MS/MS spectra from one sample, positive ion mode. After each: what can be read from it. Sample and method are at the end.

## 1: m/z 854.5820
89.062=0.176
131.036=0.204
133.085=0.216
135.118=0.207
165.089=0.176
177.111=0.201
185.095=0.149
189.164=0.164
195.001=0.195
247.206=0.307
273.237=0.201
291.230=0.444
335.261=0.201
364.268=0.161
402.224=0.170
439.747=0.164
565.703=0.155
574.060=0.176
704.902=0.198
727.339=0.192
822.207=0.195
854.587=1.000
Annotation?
Tentative composition C43H84NO15+. This spectrum alone may not be enough to confirm it. Retention 6.6 min.

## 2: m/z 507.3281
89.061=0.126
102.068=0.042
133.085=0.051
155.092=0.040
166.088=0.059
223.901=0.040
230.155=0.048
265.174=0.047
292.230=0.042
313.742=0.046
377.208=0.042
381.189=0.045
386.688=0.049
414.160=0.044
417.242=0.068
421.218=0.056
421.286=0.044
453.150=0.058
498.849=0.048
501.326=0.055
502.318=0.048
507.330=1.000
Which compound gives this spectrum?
Tentative composition C27H48NaO7+. This ion alone may not settle the call. Retention 6.7 min.

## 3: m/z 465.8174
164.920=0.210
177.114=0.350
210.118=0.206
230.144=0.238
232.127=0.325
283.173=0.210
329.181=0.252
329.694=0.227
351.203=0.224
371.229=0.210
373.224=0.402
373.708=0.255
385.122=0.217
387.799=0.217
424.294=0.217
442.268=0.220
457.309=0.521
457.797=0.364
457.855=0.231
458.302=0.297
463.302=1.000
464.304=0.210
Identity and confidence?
Unknown. Retention 6.8 min.

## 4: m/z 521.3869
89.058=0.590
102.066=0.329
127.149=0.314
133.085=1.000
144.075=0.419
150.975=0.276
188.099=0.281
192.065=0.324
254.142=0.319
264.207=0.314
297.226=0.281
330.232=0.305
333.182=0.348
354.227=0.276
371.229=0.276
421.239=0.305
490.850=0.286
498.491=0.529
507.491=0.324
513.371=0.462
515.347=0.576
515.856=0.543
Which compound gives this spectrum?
Fragments with one fitting formula: 127.149 C9H19+. Retention 7.4 min.

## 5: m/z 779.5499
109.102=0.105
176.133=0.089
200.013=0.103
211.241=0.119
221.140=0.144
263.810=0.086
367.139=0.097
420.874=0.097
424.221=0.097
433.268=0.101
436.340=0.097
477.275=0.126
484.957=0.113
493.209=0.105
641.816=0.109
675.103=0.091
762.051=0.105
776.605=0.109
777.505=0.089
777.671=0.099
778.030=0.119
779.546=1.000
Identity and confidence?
Tentative composition C39H80NaO13+. This ion alone may not settle the call. Retention 7.8 min.

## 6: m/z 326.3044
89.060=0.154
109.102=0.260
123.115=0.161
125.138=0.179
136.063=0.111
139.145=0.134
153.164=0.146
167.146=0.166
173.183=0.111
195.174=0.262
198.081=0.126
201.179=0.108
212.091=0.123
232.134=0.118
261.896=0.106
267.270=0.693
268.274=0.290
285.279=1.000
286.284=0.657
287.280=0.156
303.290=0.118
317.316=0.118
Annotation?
Tentative composition C20H40NO2+. Estimated probability 0.81. Retention 8.5 min.
Peaks:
109.102: C8H13+
123.115: C9H15+
153.164: C11H21+
195.174: C13H23O+
267.270: C18H35O+ loss of C2H5NO
285.279: C18H37O2+ loss of C2H3N

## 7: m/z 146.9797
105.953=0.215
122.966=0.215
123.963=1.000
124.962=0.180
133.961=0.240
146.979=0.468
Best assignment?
Likely inorganic or metal-containing ion. Estimated probability 0.80. Retention 8.6 min.

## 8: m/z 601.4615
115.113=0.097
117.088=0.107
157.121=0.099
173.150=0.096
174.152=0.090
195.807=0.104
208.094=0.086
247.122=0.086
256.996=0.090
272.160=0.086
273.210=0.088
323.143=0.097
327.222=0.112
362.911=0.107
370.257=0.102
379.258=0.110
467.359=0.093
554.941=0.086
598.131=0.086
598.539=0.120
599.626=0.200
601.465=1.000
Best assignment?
Tentative composition C32H66NaO8+. This ion alone may not settle the call. Retention 8.8 min.

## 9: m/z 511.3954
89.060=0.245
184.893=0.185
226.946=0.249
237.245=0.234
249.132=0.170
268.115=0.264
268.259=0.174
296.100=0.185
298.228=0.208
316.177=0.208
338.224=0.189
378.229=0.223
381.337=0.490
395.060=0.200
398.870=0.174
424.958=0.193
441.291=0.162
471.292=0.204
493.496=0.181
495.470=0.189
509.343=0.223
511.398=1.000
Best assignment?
Fragments with one fitting formula: 89.060 C4H9O2+. Commonly read as 89.060 (polyethylene glycol unit), though other structures fit. Retention 9.1 min.

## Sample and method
Sample origin: Homo sapiens
Instrument: maXis
Study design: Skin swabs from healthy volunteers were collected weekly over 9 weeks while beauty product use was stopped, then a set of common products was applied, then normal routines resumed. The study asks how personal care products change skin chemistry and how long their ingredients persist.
This injection: treatment: personal products before study; time: week 0; method: C18 positive ESI, maXis Q-TOF; clinical group: healthy; material: skin swab, Foot
Data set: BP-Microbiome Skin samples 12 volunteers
